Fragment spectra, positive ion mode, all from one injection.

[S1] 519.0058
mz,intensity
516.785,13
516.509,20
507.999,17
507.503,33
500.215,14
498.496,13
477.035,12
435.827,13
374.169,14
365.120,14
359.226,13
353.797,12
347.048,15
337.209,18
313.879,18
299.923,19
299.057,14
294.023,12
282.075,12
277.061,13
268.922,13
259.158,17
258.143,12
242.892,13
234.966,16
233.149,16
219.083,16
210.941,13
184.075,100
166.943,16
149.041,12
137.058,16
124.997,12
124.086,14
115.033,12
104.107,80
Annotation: By mass alone: 104.107 C5H14NO+. Often a marker: 104.107 (choline); isomers are possible. No formula scored well. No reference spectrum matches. Retention time: 7.7 min.

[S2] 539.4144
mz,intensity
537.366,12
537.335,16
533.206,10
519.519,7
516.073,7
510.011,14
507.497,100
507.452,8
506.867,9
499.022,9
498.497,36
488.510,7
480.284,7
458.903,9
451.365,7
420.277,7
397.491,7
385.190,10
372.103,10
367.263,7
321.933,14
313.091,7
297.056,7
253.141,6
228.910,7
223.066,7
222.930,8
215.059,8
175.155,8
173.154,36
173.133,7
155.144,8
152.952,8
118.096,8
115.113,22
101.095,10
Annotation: By mass alone: 173.133 C13H17+, 155.144 C10H19O+. No formula scored well. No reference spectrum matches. Retention time: 8.0 min.

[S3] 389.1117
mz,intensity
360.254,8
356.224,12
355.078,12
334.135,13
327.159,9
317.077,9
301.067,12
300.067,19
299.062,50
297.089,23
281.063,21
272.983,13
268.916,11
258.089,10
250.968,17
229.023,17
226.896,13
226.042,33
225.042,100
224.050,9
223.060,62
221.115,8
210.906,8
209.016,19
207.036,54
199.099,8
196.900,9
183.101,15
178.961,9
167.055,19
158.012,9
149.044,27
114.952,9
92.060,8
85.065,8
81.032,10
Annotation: Tentative composition C20H16F3N2O3+. Retention time: 8.0 min.
Ranked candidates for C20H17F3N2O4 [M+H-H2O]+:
floctafenine, O=C(OCC(O)CO)c1ccccc1Nc1ccnc2c(C(F)(F)F)cccc12: 26%
none of these: 74%
Fragment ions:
299.062 C16H9F2N2O2+ (C4H7FO lost)
297.089 C19H12F3+ (CH4N2O3 lost)
281.063 C17H10FO3+
225.042 C13H7NO3+•
223.060 C12H8F3N+•
167.055 C9H7F2N+•
85.065 C5H9O+

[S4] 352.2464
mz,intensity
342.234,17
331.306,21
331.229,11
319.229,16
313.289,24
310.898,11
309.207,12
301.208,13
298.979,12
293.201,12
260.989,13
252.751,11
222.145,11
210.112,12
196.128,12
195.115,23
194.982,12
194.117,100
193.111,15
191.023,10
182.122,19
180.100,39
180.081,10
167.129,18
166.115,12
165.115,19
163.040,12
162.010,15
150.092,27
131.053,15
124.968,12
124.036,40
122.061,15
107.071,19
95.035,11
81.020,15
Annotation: By mass alone: 167.129 C8H15N4+, 150.092 C9H12NO+, 122.061 C7H8NO+, 107.071 C4H11O3+. No formula scored well. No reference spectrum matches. Retention time: 8.5 min.

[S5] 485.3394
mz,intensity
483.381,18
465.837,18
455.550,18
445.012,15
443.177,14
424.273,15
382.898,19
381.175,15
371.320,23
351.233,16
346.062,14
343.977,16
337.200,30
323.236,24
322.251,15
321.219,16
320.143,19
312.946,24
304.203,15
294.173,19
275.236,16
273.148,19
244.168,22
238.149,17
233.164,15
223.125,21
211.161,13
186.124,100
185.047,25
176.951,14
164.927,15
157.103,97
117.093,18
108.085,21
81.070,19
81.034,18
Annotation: By mass alone: 81.070 C6H9+, 81.034 C5H5O+. No formula scored well. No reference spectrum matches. Retention time: 8.7 min.

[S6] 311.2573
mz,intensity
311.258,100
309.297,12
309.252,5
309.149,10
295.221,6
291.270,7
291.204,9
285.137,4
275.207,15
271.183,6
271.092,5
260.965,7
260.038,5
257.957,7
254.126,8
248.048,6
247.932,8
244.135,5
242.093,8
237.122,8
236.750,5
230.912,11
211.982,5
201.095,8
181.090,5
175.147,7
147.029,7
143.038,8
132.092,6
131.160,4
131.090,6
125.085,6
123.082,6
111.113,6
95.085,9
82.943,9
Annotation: By mass alone: 95.085 C7H11+. No formula scored well. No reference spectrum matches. Retention time: 8.8 min.

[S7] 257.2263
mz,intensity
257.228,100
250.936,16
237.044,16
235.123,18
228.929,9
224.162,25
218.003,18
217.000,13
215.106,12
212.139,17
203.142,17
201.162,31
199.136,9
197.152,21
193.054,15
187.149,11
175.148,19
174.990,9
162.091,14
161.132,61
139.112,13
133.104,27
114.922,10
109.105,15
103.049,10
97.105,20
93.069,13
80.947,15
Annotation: Composition C19H29+; not identified further. Possibly formed in the source. Much of the strong signal is not assigned to this ion. Retention time: 9.0 min.

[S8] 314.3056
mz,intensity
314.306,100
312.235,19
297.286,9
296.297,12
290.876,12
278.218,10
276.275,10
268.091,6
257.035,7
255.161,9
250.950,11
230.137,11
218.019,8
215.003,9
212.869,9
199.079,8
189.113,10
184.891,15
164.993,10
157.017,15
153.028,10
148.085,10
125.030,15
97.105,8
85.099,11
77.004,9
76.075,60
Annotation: C19H40NO2+; most likely C19H39NO2 as [M+H]+. No structure assigned. Retention time: 9.0 min.

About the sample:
Acquired on: maXis 4G
Study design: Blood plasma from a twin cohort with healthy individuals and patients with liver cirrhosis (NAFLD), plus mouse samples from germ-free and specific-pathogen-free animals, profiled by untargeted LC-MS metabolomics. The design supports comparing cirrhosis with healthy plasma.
Run type: blank
Project: Nobel twin study blood plasma
